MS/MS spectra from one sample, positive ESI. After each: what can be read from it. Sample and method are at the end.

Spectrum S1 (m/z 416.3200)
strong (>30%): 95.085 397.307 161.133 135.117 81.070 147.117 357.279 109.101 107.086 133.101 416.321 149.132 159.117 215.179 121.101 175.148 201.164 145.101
Low-mass fragments fit 161.133 C12H17+, 159.117 C12H15+, 149.132 C11H17+, 147.117 C11H15+, 145.101 C11H13+, 135.117 C10H15+, 133.101 C10H13+, 121.101 C9H13+, 109.101 C8H13+, 107.086 C8H11+, 95.085 C7H11+, 81.070 C6H9+. Elutes at 262 s.

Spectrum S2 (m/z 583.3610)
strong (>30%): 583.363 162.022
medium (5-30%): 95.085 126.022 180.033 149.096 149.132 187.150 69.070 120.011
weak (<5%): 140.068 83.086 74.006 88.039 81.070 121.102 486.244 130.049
Tentative composition C33H52NaO7+. This ion alone may not settle the call. Elutes at 264 s.

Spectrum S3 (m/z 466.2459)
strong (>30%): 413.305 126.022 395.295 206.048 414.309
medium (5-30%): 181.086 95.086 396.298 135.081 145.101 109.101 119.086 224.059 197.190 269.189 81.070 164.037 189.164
Low-mass fragments fit 145.101 C11H13+, 119.086 C9H11+, 109.101 C8H13+, 95.086 C7H11+, 81.070 C6H9+. Elutes at 260 s.

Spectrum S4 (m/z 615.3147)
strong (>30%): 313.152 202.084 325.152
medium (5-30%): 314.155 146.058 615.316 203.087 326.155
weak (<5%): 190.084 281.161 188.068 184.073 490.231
Likely Urobilinogen, CCC1=C(C)C(Cc2[nH]c(Cc3[nH]c(CC4NC(=O)C(C)=C4CC)c(C)c3CCC(=O)O)c(CCC(=O)O)c2C)NC1=O (C33H44N4O6, [M+Na]+). Likely class: Tetrapyrroles and derivatives. Estimated probability 0.73. Elutes at 266 s.
Chance of each structure for C33H44N4O6 [M+Na]+: Urobilinogen, CCC1=C(C)C(Cc2[nH]c(Cc3[nH]c(CC4NC(=O)C(C)=C4CC)c(C)c3CCC(=O)O)c(CCC(=O)O)c2C)NC1=O, p=73% | CCC1=C(C)C(Cc2[nH]c(Cc3[nH]c(CC4NC(=O)C(CC)=C4C)c(C)c3CCC(=O)O)c(CCC(=O)O)c2C)NC1=O, p=8% | something else, p=19%
Fragment ions: 146.058 C7H9NNaO+ | 190.084 C9H13NNaO2+ | 615.316 precursor

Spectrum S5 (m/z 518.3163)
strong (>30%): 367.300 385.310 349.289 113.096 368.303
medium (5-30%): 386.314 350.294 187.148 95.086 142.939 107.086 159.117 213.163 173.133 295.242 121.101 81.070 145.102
Tentative composition C26H48NO7S+. A better scan would help confirm this. Elutes at 261 s.

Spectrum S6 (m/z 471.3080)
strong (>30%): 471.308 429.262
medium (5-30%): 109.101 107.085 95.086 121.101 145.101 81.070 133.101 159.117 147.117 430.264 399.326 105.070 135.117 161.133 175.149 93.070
Ion C29H43O5+, likely [M+H]+ of C29H42O5; structure open. A better scan would help confirm this. Estimated probability 0.78. Elutes at 262 s.
Fragment ions: 81.070 C6H9+ | 93.070 C7H9+ | 95.086 C7H11+ | 105.070 C8H9+ | 107.085 C8H11+ | 109.101 C8H13+ | 121.101 C9H13+ | 133.101 C10H13+ | 135.117 C10H15+ | 145.101 C11H13+ | 147.117 C11H15+ | 159.117 C12H15+ | 161.133 C12H17+ | 175.149 C13H19+ | 399.326 C27H43O2+ loss of C2O3 | 429.262 C26H37O5+ loss of C3H6 | 471.308 precursor

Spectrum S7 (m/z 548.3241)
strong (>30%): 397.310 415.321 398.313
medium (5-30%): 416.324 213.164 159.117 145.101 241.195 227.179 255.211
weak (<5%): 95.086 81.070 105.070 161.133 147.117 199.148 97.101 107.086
Ion C27H50NO8S+, likely [M+NH4]+ of C27H46O8S; structure open. Elutes at 266 s.

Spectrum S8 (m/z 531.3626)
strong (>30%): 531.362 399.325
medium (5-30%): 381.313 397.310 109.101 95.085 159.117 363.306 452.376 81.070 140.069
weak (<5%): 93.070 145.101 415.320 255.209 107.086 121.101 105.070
Low-mass fragments fit 159.117 C12H15+, 145.101 C11H13+, 121.101 C9H13+, 109.101 C8H13+, 107.086 C8H11+, 105.070 C8H9+, 95.085 C7H11+, 93.070 C7H9+, 81.070 C6H9+. Elutes at 265 s.

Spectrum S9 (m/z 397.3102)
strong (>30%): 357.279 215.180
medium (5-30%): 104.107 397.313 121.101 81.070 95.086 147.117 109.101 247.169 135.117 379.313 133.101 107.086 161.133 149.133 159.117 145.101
The ion is C27H41O2+. A better scan would help confirm this. Estimated probability 0.96. Elutes at 271 s.
Fragment ions: 81.070 C6H9+ | 95.086 C7H11+ | 107.086 C8H11+ | 109.101 C8H13+ | 121.101 C9H13+ | 133.101 C10H13+ | 135.117 C10H15+ | 145.101 C11H13+ | 147.117 C11H15+ | 149.133 C11H17+ | 159.117 C12H15+ | 161.133 C12H17+ | 215.180 C16H23+ | 247.169 C16H23O2+ | 357.279 C24H37O2+ loss of C3H4 | 397.313 precursor

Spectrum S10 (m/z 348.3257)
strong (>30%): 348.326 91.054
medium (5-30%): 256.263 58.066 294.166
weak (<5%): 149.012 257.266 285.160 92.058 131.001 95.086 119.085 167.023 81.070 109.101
Ion C23H42NO+, likely [M]+ of C23H42NO; structure open. Likely class: Benzene and substituted derivatives. Estimated probability 0.85. Elutes at 262 s.
Chance of each structure for C23H42NO [M]+: CCCCCCCCCCCCC(O)C[N+](C)(C)Cc1ccccc1 (in silico), p=16% | something else, p=84%
Fragment ions: 58.066 C3H8N+ | 91.054 C7H7+ | 256.263 C16H34NO+ loss of C7H8 | 348.326 precursor

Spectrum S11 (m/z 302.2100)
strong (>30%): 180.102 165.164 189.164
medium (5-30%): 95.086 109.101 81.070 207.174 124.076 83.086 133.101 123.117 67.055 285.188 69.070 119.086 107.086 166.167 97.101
Low-mass fragments fit 165.164 C12H21+, 133.101 C10H13+, 123.117 C9H15+, 119.086 C9H11+, 109.101 C8H13+, 107.086 C8H11+, 97.101 C7H13+, 95.086 C7H11+, 83.086 C6H11+, 81.070 C6H9+, 69.070 C5H9+, 67.055 C5H7+. Ranked ion formulas (unconfirmed): C19H28NO2+ 0.35. Elutes at 268 s.

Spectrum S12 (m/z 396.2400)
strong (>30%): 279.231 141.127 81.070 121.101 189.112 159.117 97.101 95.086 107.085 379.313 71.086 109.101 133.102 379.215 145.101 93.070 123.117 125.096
Tentative composition C18H38NO6S+. Estimated probability 0.65. Elutes at 264 s.
Chance of each structure for C18H34O6S [M+NH4]+: CCCCCCCCC(=O)C(CCCCCCCC(=O)O)S(=O)(=O)O (in silico), p=12% | 8-(3-octyloxiran-2-yl)-8-sulfooctanoic acid, CCCCCCCCC1OC1C(CCCCCCC(=O)O)S(=O)(=O)O, p=7% | 9-(3-heptyloxiran-2-yl)-9-sulfononanoic acid, CCCCCCCC1OC1C(CCCCCCCC(=O)O)S(=O)(=O)O, p=4% | something else, p=77%
Fragment ions: 71.086 C5H11+ | 81.070 C6H9+ | 93.070 C7H9+ | 95.086 C7H11+ | 97.101 C7H13+ | 107.085 C8H11+ | 109.101 C8H13+ | 121.101 C9H13+ | 123.117 C9H15+ | 125.096 C8H13O+ | 133.102 C10H13+ | 141.127 C9H17O+ | 145.101 C11H13+ | 159.117 C12H15+ | 189.112 C9H17O4+ | 379.215 C18H35O6S+ loss of NH3

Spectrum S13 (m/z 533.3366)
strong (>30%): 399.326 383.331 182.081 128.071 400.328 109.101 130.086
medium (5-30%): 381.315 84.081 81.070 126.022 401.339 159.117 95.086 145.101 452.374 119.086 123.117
Tentative composition C27H50NO7S+. What was isolated is the M+1 isotope of that ion. Estimated probability 0.62. Elutes at 268 s.

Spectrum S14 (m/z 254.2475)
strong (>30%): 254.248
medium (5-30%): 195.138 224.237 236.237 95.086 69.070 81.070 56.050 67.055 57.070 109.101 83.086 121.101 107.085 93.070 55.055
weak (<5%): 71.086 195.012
The ion is C16H32NO+. Estimated probability 1.00. Elutes at 273 s.
Fragment ions: 55.055 C4H7+ | 56.050 C3H6N+ | 57.070 C4H9+ | 67.055 C5H7+ | 69.070 C5H9+ | 71.086 C5H11+ | 81.070 C6H9+ | 83.086 C6H11+ | 93.070 C7H9+ | 95.086 C7H11+ | 107.085 C8H11+ | 109.101 C8H13+ | 121.101 C9H13+ | 224.237 C15H30N+ loss of CH2O | 236.237 C16H30N+ loss of H2O | 254.248 precursor

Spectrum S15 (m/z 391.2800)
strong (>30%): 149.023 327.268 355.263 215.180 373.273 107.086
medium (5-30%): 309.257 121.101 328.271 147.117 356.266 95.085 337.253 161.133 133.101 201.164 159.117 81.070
Low-mass fragments fit 161.133 C12H17+, 159.117 C12H15+, 147.117 C11H15+, 133.101 C10H13+, 121.101 C9H13+, 107.086 C8H11+, 95.085 C7H11+, 81.070 C6H9+. Ranked ion formulas (unconfirmed): C22H40NaO4+ 0.09. Elutes at 264 s.

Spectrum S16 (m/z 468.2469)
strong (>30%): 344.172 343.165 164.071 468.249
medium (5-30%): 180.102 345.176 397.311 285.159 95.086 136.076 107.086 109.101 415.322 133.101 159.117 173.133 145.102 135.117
Tentative composition C20H38NO11+. This spectrum alone may not be enough to confirm it. Some main peaks are unassigned, so the spectrum may be mixed. Elutes at 269 s.

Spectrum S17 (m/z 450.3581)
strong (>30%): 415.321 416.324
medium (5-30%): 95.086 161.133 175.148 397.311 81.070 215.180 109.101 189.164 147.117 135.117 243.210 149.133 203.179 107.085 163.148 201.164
Ion C27H48NO4+, likely [M+NH4]+ of C27H44O4; structure open. Likely class: Steroids and steroid derivatives. Estimated probability 0.81. Elutes at 260 s.
Fragment ions: 81.070 C6H9+ | 95.086 C7H11+ | 107.085 C8H11+ | 109.101 C8H13+ | 135.117 C10H15+ | 147.117 C11H15+ | 149.133 C11H17+ | 161.133 C12H17+ | 163.148 C12H19+ | 175.148 C13H19+ | 189.164 C14H21+ | 201.164 C15H21+ | 203.179 C15H23+ | 215.180 C16H23+ | 243.210 C18H27+ | 397.311 C27H41O2+ loss of 2 H2O + NH3 | 415.321 C27H43O3+ loss of H2O + NH3

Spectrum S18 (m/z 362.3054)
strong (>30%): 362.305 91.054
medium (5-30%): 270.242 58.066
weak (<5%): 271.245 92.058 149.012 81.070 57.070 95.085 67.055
[M]+ of C23H40NO2; probably C[N+](C)(CCCCCCCCCCCCCC(=O)O)Cc1ccccc1 or a near isomer. Likely class: Benzene and substituted derivatives. Estimated probability 0.77. Elutes at 259 s.
Chance of each structure for C23H40NO2 [M]+: C[N+](C)(CCCCCCCCCCCCCC(=O)O)Cc1ccccc1, p=77% | something else, p=23%
Fragment ions: 58.066 C3H8N+ | 91.054 C7H7+ | 270.242 C16H32NO2+ loss of C7H8 | 362.305 precursor

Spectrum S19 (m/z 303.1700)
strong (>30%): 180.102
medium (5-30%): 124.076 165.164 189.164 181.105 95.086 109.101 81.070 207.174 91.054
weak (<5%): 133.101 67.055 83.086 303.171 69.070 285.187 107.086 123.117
Low-mass fragments fit 165.164 C12H21+, 109.101 C8H13+, 95.086 C7H11+, 91.054 C7H7+, 81.070 C6H9+. Ranked ion formulas (unconfirmed): C17H23N2O3+ 0.43. Elutes at 266 s.

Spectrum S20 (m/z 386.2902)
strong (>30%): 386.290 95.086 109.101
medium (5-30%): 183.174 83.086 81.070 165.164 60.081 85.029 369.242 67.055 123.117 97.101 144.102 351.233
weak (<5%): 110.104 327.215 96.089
Ion C21H40NO5+, likely [M+H]+ of C21H39NO5; structure open. Estimated probability 0.82. Elutes at 267 s.
Fragment ions: 60.081 C3H10N+ | 67.055 C5H7+ | 81.070 C6H9+ | 83.086 C6H11+ | 85.029 C4H5O2+ | 95.086 C7H11+ | 97.101 C7H13+ | 109.101 C8H13+ | 123.117 C9H15+ | 144.102 C7H14NO2+ | 165.164 C12H21+ | 183.174 C12H23O+ | 327.215 C18H31O5+ loss of C3H9N | 386.290 precursor

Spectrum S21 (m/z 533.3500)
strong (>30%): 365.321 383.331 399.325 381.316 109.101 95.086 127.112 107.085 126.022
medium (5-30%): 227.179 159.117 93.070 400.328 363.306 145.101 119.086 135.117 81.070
Low-mass fragments fit 159.117 C12H15+, 145.101 C11H13+, 135.117 C10H15+, 119.086 C9H11+, 109.101 C8H13+, 107.085 C8H11+, 95.086 C7H11+, 93.070 C7H9+, 81.070 C6H9+. Elutes at 263 s.

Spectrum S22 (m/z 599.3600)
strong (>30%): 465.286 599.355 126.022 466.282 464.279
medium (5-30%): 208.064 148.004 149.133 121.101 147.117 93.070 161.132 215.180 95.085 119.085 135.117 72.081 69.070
Low-mass fragments fit 149.133 C11H17+, 147.117 C11H15+, 135.117 C10H15+, 119.085 C9H11+, 95.085 C7H11+, 93.070 C7H9+, 72.081 C4H10N+, 69.070 C5H9+. Elutes at 259 s.

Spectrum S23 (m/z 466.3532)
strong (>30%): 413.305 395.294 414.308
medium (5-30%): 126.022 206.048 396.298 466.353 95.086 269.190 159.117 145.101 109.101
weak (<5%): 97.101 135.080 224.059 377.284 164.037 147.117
Ion C27H48NO5+, likely [M+NH4]+ of C27H44O5; structure open. Likely class: Steroids and steroid derivatives. Estimated probability 0.90. Elutes at 260 s.
Chance of each structure for C27H44O5 [M+NH4]+: 7beta,12alpha-Dihydroxy-3-oxo-5beta-cholestan-26-oic acid, CC(CCCC(C)C1CCC2C3C(O)CC4CC(=O)CCC4(C)C3CC(O)C12C)C(=O)O, p=15% | CC(CCC(O)C(C)C(=O)O)C1CCC2C3C(O)C=C4CC(O)CCC4(C)C3CCC12C, p=8% | C=CCC1C(O)C2C(CC(O)C3(C)C(C(C)CCC(=O)O)CCC23)C2(C)CCC(O)CC12, p=7% | something else, p=70%
Fragment ions: 95.086 C7H11+ | 97.101 C7H13+ | 109.101 C8H13+ | 135.080 C9H11O+ | 145.101 C11H13+ | 147.117 C11H15+ | 159.117 C12H15+ | 377.284 C27H37O+ loss of H11NO4 | 395.294 C27H39O2+ loss of H9NO3 | 413.305 C27H41O3+ loss of 2 H2O + NH3 | 466.353 precursor

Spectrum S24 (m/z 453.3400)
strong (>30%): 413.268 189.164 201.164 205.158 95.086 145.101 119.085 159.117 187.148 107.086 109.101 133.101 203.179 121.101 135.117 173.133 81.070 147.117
The ion is C30H45O3+. Likely class: Prenol lipids. Estimated probability 1.00. Elutes at 271 s.
Fragment ions: 81.070 C6H9+ | 95.086 C7H11+ | 107.086 C8H11+ | 109.101 C8H13+ | 119.085 C9H11+ | 121.101 C9H13+ | 133.101 C10H13+ | 135.117 C10H15+ | 145.101 C11H13+ | 147.117 C11H15+ | 159.117 C12H15+ | 173.133 C13H17+ | 187.148 C14H19+ | 189.164 C14H21+ | 201.164 C15H21+ | 203.179 C15H23+ | 205.158 C14H21O+

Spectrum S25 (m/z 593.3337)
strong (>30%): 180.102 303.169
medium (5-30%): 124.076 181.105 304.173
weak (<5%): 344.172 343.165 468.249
[M+H]+ of C33H44N4O6; best candidate, uncertain: Urobilinogen, CCC1=C(C)C(Cc2[nH]c(Cc3[nH]c(CC4NC(=O)C(C)=C4CC)c(C)c3CCC(=O)O)c(CCC(=O)O)c2C)NC1=O. Likely class: Tetrapyrroles and derivatives. Estimated probability 0.65. Elutes at 263 s.
Chance of each structure for C33H44N4O6 [M+H]+: Urobilinogen, CCC1=C(C)C(Cc2[nH]c(Cc3[nH]c(CC4NC(=O)C(C)=C4CC)c(C)c3CCC(=O)O)c(CCC(=O)O)c2C)NC1=O, p=65% | CCC1=C(C)C(Cc2[nH]c(Cc3[nH]c(CC4NC(=O)C(CC)=C4C)c(C)c3CCC(=O)O)c(CCC(=O)O)c2C)NC1=O, p=6% | something else, p=29%
Fragment ions: 124.076 C7H10NO+ | 180.102 C10H14NO2+ | 303.169 C17H23N2O3+ | 343.165 C19H23N2O4+

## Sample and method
Species: Mus musculus
Mass spectrometer: Q Exactive
Preparation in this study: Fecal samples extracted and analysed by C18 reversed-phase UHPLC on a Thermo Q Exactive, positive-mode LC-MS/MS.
Treatment: control (no sleep disruption)
Time: day 4 of sleep disruption
Medium: high-fat diet
Method: C18 RP UHPLC, Q Exactive, positive mode
Strain: C57BL/6N
Material: feces
Latitude and longitude as deposited: 42.06 N, 87.67 W
Study: ONR MouseStudy
Tags: Sleep Disruption
